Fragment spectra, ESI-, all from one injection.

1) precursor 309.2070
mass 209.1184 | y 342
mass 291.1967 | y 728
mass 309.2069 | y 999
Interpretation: C18H29O4-; most likely C18H30O4 as [M-H]-. No structure assigned. A better scan would help confirm this. Confidence 0.80.
Peak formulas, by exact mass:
- 209.1184: C12H17O3-
- 291.1967: C18H27O3- (H2O lost)
- 309.2069: precursor

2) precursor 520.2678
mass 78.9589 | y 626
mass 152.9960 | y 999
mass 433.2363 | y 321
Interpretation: Tentatively the lipid LPS 18:2 (C24H44NO9P, [M-H]-). Confidence 0.51.
Peak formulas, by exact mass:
- 78.9589: O3P-
- 152.9960: C3H6O5P-
- 433.2363: C21H38O7P- (C3H5NO2 lost)

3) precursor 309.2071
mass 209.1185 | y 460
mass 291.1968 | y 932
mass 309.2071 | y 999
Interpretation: C18H29O4-; most likely C18H30O4 as [M-H]-. No structure assigned. A better scan would help confirm this. Confidence 0.80.
Peak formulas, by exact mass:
- 209.1185: C12H17O3-
- 291.1968: C18H27O3- (H2O lost)
- 309.2071: precursor

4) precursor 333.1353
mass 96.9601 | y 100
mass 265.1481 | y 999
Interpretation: [M-H+HCOONa]- of C12H26O4S; probably Dodecyl sulfate, CCCCCCCCCCCCOS(=O)(=O)O or a near isomer. Likely class: Organic sulfuric acids and derivatives. This ion alone may not settle the call. Confidence 0.74.
Peak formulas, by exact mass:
- 96.9601: HO4S-
- 265.1481: C12H25O4S- (CHNaO2 lost)

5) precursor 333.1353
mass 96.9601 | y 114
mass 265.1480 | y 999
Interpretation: [M-H+HCOONa]- of C12H26O4S; probably Dodecyl sulfate, CCCCCCCCCCCCOS(=O)(=O)O or a near isomer. Likely class: Organic sulfuric acids and derivatives. This ion alone may not settle the call. Confidence 0.74.
Peak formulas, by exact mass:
- 96.9601: HO4S-
- 265.1480: C12H25O4S- (CHNaO2 lost)

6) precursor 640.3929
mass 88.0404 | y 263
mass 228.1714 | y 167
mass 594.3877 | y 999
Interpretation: Composition C31H54N5O9-; not identified further. Likely class: Peptidomimetics. Confidence 0.99.
Peak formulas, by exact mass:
- 88.0404: C3H6NO2-
- 228.1714: C11H22N3O2-
- 594.3877: C30H52N5O7- (CH2O2 lost)

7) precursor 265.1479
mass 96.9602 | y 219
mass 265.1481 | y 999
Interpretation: [M-H]- of C12H26O4S; probably Dodecyl sulfate, CCCCCCCCCCCCOS(=O)(=O)O or a near isomer. Likely class: Organic sulfuric acids and derivatives. A better scan would help confirm this. Confidence 0.74.
Possible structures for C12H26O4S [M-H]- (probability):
- Dodecyl sulfate, CCCCCCCCCCCCOS(=O)(=O)O 0.74
- something else 0.26
Peak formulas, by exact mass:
- 96.9602: HO4S-
- 265.1481: precursor

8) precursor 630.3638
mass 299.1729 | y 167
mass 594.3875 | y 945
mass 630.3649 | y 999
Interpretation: C30H53ClN5O7-; most likely C30H53N5O7 as [M+Cl]-. No structure assigned. Confidence 0.93.
Possible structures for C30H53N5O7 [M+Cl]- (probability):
- CCCCCCCC1OC(=O)C(CC(C)C)NC(=O)C(C(C)C)NC(=O)C(C)NC(=O)C(C)NC(=O)CNC(=O)C1C 0.09
- emericellamide D, CCCCCCC(C)C1CC(=O)NCC(=O)NC(C(C)C)C(=O)NC(CC(C)C)C(=O)NC(C)C(=O)NC(C)C(=O)O1 0.09
- emericellamide C, CCCCCCCC1OC(=O)C(C)NC(=O)C(C)NC(=O)C(CC(C)C)NC(=O)C(C(C)C)NC(=O)CNC(=O)C1C 0.05
- CCCCCCCCC1CC(=O)NCC(=O)NC(C(C)C)C(=O)NC(CC(C)C)C(=O)NC(C)C(=O)NC(C)C(=O)O1 (in silico) 0.03
- something else 0.74
Peak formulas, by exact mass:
- 299.1729: C13H23N4O4-
- 594.3875: C30H52N5O7- (HCl lost)
- 630.3649: precursor

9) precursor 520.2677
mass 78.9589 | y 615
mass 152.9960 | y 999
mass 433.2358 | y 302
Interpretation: Tentatively the lipid LPS 18:2 (C24H44NO9P, [M-H]-). Confidence 0.51.
Peak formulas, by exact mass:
- 78.9589: O3P-
- 152.9960: C3H6O5P-
- 433.2358: C21H38O7P- (C3H5NO2 lost)

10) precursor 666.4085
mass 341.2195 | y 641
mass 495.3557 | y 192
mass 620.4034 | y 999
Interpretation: Composition C33H56N5O9-; not identified further. Likely class: Peptidomimetics. Confidence 0.97.
Peak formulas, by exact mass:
- 341.2195: C16H29N4O4-
- 495.3557: C26H47N4O5-
- 620.4034: C32H54N5O7- (CH2O2 lost)

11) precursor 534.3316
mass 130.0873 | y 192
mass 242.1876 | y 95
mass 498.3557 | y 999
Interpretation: C26H49ClN3O6-; most likely C26H49N3O6 as [M+Cl]-. No structure assigned. This ion alone may not settle the call. Confidence 0.92.
Peak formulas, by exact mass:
- 130.0873: C6H12NO2-
- 242.1876: C12H24N3O2-
- 498.3557: C26H48N3O6- (HCl lost)

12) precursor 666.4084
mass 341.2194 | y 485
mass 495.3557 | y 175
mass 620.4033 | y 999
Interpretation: Composition C33H56N5O9-; not identified further. Likely class: Peptidomimetics. Confidence 0.97.
Peak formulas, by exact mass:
- 341.2194: C16H29N4O4-
- 495.3557: C26H47N4O5-
- 620.4033: C32H54N5O7- (CH2O2 lost)

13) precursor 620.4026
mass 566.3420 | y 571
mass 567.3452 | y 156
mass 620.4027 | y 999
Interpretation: Composition C32H54N5O7-; not identified further. A better scan would help confirm this.

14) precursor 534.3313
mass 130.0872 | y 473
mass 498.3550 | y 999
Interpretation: Best ion formula, uncertain: C26H49ClN3O6-. Confidence 0.58.
Peak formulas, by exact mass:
- 130.0872: C6H12NO2-
- 498.3550: C26H48N3O6- (HCl lost)

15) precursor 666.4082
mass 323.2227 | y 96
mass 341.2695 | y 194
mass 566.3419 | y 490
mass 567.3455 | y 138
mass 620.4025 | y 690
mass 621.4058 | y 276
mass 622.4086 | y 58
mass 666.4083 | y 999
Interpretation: Composition C33H56N5O9-; not identified further. A better scan would help confirm this. Confidence 0.95.
Peak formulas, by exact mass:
- 323.2227: C19H31O4-
- 341.2695: C20H37O4-
- 620.4025: C32H54N5O7- (CH2O2 lost)
- 666.4083: precursor

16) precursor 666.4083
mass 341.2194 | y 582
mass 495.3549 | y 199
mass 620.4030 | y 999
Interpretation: Composition C33H56N5O9-; not identified further. Likely class: Peptidomimetics. Confidence 0.97.
Peak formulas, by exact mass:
- 341.2194: C16H29N4O4-
- 620.4030: C32H54N5O7- (CH2O2 lost)

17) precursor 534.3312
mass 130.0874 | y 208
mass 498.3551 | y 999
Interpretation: Best ion formula, uncertain: C26H49ClN3O6-. Confidence 0.58.
Peak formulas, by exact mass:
- 130.0874: C6H12NO2-
- 498.3551: C26H48N3O6- (HCl lost)

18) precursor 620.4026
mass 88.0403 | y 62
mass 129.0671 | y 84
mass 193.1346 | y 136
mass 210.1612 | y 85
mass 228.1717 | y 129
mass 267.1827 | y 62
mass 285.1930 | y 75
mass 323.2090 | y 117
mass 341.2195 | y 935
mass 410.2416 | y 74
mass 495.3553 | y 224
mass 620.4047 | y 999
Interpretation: C32H54N5O7-; most likely C32H55N5O7 as [M-H]-. No structure assigned. Likely class: Peptidomimetics. Confidence 0.86.
Peak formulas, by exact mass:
- 88.0403: C3H6NO2-
- 129.0671: C5H9N2O2-
- 193.1346: C11H17N2O-
- 210.1612: C11H20N3O-
- 228.1717: C11H22N3O2-
- 267.1827: C13H23N4O2-
- 285.1930: C13H25N4O3-
- 323.2090: C16H27N4O3-
- 341.2195: C16H29N4O4-
- 410.2416: C19H32N5O5-
- 495.3553: C26H47N4O5-
- 620.4047: precursor

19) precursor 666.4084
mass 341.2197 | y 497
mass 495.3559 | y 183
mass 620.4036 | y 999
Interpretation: Composition C33H56N5O9-; not identified further. Likely class: Peptidomimetics. Confidence 0.97.
Peak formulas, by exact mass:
- 341.2197: C16H29N4O4-
- 495.3559: C26H47N4O5-
- 620.4036: C32H54N5O7- (CH2O2 lost)

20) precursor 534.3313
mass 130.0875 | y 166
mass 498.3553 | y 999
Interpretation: Best ion formula, uncertain: C26H49ClN3O6-. Confidence 0.58.
Peak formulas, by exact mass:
- 130.0875: C6H12NO2-
- 498.3553: C26H48N3O6- (HCl lost)

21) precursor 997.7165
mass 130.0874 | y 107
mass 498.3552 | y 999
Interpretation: Composition C52H97N6O12-; not identified further. This ion alone may not settle the call. Confidence 0.95.
Peak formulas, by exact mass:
- 130.0874: C6H12NO2-
- 498.3552: C26H48N3O6-

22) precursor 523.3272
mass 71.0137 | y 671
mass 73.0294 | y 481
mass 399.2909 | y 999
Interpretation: Best ion formula, uncertain: C29H47O8-. A better scan would help confirm this. Confidence 0.81.
Peak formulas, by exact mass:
- 71.0137: C3H3O2-
- 73.0294: C3H5O2-
- 399.2909: C26H39O3-

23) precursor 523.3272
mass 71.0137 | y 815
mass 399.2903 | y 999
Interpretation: Best ion formula, uncertain: C29H47O8-. Confidence 0.83.
Peak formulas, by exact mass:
- 71.0137: C3H3O2-
- 399.2903: C26H39O3-

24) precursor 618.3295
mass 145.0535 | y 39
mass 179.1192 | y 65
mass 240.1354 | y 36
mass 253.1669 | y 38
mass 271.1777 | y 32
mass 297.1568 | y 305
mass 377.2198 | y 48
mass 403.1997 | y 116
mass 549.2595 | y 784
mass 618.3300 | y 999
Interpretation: Best ion formula, uncertain: C34H44N5O6-. A better scan would help confirm this. Confidence 0.79.
Peak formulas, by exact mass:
- 179.1192: C10H15N2O-
- 240.1354: C11H18N3O3-
- 253.1669: C12H21N4O2-
- 271.1777: C12H23N4O3-
- 297.1568: C13H21N4O4-
- 377.2198: C19H29N4O4-
- 403.1997: C20H27N4O5-
- 549.2595: C29H35N5O6-•
- 618.3300: precursor

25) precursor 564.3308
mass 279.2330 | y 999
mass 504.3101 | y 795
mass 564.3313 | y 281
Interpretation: C27H51NO9P-; most likely C26H50NO7P as [M+HCOO]-. No structure assigned. Likely class: Glycerophospholipids. Confidence 1.00.
Peak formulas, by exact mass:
- 279.2330: C18H31O2-
- 504.3101: C25H47NO7P- (C2H4O2 lost)
- 564.3313: precursor
